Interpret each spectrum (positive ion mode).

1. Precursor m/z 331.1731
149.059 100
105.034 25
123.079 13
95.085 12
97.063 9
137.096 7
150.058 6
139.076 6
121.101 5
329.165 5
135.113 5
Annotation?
Low-mass fragments fit 121.101 C9H13+, 95.085 C7H11+. Observed at 396 s.

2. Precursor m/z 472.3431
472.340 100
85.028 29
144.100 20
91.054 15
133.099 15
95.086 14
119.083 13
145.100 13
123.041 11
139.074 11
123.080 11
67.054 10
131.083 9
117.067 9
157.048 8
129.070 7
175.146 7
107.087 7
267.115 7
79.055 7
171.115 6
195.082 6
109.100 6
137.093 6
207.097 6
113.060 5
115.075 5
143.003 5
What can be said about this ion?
Low-mass fragments fit 145.100 C11H13+, 129.070 C10H9+, 115.075 C6H11O2+, 113.060 C6H9O2+, 95.086 C7H11+, 91.054 C7H7+, 85.028 C4H5O2+, 79.055 C6H7+, 67.054 C5H7+. Often a marker: 91.054 (benzyl or tropylium); isomers are possible. Observed at 388 s.

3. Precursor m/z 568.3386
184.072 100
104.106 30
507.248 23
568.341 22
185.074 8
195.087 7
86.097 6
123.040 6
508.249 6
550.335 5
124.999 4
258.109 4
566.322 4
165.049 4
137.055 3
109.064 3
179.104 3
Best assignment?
Likely the lipid LPC 22:6 (C30H50NO7P, [M+H]+). Observed at 380 s.
Fragment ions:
- 568.341 C30H51NO7P+ precursor
- 184.072 C5H15NO4P+
- 124.999 C2H6O4P+
- 104.106 C5H14NO+
- 86.097 C5H12N+

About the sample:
Organism: Rattus sp.
Instrument: maXis
Preparation in this study: C18 reversed-phase UHPLC with Bruker maXis Impact, positive polarity LC-MS/MS.
Sample metadata: extract: dilution 1X; material: pelvic floor muscle
Study: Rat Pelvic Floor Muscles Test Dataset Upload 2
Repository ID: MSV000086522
